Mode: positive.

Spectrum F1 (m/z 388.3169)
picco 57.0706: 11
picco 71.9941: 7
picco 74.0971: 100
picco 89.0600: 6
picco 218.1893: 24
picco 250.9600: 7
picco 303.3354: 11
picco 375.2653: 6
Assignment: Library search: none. Formula: undetermined. By mass alone: 89.0600 C4H9O2+, 74.0971 C4H12N+. It comes off at 487 s.

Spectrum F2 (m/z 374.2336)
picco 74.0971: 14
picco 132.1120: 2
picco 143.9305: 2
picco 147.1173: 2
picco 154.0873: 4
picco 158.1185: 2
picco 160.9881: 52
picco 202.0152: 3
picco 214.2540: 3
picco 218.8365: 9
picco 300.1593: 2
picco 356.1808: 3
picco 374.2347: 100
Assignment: [M+Na]+ of C17H37NO4S; a weak lead is dodecyl-(2-hydroxy-3-sulfopropyl)-dimethylazanium, CCCCCCCCCCCC[N+](C)(C)CC(O)CS(=O)(=O)[O-] or something close to it. Estimated probability 0.65. It comes off at 488 s.
Fragment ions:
- 374.2347: precursor
- 214.2540: C14H32N+
- 160.9881: C3H6NaO4S+
- 158.1185: C8H16NO2+
- 154.0873: C8H12NO2+
- 147.1173: C11H15+
- 74.0971: C4H12N+
Structure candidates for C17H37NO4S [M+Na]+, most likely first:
- dodecyl-(2-hydroxy-3-sulfopropyl)-dimethylazanium, CCCCCCCCCCCC[N+](C)(C)CC(O)CS(=O)(=O)[O-] (0.65)
- none of these (0.35)

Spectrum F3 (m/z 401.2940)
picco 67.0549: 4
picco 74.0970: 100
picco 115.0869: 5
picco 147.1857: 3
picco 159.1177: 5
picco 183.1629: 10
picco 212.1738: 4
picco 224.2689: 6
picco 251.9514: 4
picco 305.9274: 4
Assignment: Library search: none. Formula: undetermined. By mass alone: 115.0869 C5H11N2O+, 74.0970 C4H12N+. It comes off at 492 s.

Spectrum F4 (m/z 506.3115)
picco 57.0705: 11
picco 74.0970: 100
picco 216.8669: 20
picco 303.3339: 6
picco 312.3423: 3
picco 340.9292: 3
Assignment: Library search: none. Formula candidates: C28H44NO7+, score 0.47. By mass alone: 74.0970 C4H12N+, 57.0705 C4H9+. It comes off at 493 s.

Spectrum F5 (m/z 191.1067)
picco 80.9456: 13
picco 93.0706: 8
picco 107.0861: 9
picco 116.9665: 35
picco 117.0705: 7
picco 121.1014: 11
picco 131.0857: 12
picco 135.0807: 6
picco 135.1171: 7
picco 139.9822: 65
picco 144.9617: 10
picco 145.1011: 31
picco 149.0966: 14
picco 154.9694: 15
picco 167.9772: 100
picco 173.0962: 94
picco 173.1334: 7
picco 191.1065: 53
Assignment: The ion is C12H15O2+. It comes off at 493 s.

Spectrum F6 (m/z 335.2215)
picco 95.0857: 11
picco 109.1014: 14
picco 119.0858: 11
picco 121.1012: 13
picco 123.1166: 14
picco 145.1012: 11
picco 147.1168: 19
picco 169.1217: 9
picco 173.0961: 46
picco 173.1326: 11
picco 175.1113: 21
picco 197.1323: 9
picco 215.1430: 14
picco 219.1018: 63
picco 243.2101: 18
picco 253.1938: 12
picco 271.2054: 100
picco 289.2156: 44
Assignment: C20H31O4+; most likely C20H30O4 as [M+H]+. No structure assigned. Estimated probability 0.87. It comes off at 493 s.
Fragment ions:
- 219.1018: C13H15O3+
- 215.1430: C15H19O+
- 175.1113: C12H15O+
- 173.1326: C13H17+
- 173.0961: C12H13O+
- 147.1168: C11H15+
- 145.1012: C11H13+
- 123.1166: C9H15+
- 121.1012: C9H13+
- 119.0858: C9H11+
- 109.1014: C8H13+
- 95.0857: C7H11+

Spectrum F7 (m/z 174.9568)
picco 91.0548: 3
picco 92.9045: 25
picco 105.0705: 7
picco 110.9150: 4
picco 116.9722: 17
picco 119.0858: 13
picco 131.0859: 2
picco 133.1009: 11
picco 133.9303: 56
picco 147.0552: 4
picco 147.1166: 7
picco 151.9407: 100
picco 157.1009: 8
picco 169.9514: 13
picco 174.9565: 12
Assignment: Likely inorganic or metal-containing ion. Estimated probability 0.80. It comes off at 495 s.

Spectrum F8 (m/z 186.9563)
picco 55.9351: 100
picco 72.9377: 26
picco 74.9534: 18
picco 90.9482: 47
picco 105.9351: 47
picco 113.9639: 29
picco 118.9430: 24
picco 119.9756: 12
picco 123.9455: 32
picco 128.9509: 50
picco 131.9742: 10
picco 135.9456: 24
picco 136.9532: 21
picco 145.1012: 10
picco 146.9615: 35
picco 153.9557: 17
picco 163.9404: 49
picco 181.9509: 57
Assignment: Likely inorganic or metal-containing ion. Estimated probability 0.80. It comes off at 496 s.

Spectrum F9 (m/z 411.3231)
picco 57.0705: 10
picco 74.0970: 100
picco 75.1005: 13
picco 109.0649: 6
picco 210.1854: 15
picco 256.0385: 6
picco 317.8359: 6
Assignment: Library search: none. Formula candidates: C23H43N2O4+, score 0.11. By mass alone: 109.0649 C7H9O+, 74.0970 C4H12N+. It comes off at 497 s.

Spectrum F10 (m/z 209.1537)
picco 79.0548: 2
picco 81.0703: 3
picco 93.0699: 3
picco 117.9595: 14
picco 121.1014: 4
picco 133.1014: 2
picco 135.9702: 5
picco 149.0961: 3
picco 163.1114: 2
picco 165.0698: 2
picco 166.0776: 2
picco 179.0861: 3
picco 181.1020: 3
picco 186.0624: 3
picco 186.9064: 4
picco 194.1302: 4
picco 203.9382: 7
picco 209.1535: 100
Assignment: Tentative composition C13H21O2+. It comes off at 498 s.

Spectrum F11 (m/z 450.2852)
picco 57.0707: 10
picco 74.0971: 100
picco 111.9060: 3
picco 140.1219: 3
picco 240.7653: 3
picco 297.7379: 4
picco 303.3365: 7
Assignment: Tentative composition C25H40NO6+. A better scan would help confirm this. Estimated probability 0.74. It comes off at 499 s.
Fragment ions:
- 57.0707: C4H9+

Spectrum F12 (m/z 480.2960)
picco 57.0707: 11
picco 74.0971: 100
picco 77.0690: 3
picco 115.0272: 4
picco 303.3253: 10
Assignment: Tentative composition C26H42NO7+. This ion alone may not settle the call. Estimated probability 0.81. It comes off at 499 s.
Fragment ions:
- 74.0971: C4H12N+
- 57.0707: C4H9+

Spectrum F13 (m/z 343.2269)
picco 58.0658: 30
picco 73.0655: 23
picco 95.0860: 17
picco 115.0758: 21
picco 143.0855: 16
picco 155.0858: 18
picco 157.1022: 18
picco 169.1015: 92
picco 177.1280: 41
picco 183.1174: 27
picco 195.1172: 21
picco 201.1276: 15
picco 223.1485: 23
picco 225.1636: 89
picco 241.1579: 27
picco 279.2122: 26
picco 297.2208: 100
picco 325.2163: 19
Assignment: The ion is C22H31O3+. Estimated probability 1.00. It comes off at 499 s.
Fragment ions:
- 325.2163: C22H29O2+ (loss of H2O)
- 279.2122: C21H27+ (loss of CH2O2 + H2O)
- 225.1636: C17H21+
- 223.1485: C17H19+
- 201.1276: C14H17O+
- 195.1172: C15H15+
- 183.1174: C14H15+
- 177.1280: C12H17O+
- 169.1015: C13H13+
- 157.1022: C12H13+
- 155.0858: C12H11+
- 143.0855: C11H11+
- 115.0758: C6H11O2+
- 95.0860: C7H11+
- 73.0655: C4H9O+

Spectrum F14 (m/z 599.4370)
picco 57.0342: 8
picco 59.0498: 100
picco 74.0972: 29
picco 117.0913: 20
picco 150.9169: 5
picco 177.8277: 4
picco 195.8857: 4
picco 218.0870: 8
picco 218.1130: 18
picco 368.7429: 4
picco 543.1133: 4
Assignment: [M+H]+ of C30H62O11; a weak lead is PPG (10), CC(O)COC(C)COC(C)COC(C)COC(C)COC(C)COC(C)COC(C)COC(C)COC(C)CO or something close to it. This ion alone may not settle the call. Estimated probability 0.56. It comes off at 503 s.
Fragment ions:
- 117.0913: C6H13O2+
- 59.0498: C3H7O+
- 57.0342: C3H5O+

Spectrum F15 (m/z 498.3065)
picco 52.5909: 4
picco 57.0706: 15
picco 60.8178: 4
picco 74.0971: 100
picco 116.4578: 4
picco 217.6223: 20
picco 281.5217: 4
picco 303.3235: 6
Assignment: Tentative composition C26H44NO8+. This ion alone may not settle the call. Estimated probability 0.70. It comes off at 503 s.
Fragment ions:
- 74.0971: C4H12N+
- 57.0706: C4H9+

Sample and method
Source given for the study: environmental samples
MS platform: Q Exactive HF
Study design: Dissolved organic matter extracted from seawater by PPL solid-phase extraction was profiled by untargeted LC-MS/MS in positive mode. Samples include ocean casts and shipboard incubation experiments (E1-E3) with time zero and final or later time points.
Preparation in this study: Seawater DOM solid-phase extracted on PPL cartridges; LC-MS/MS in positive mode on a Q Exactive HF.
Run details: extract: PPL solid-phase extraction; material: seawater dissolved organic matter; setting: ocean cast 12; method: LC-MS/MS positive mode, Q Exactive HF
Project: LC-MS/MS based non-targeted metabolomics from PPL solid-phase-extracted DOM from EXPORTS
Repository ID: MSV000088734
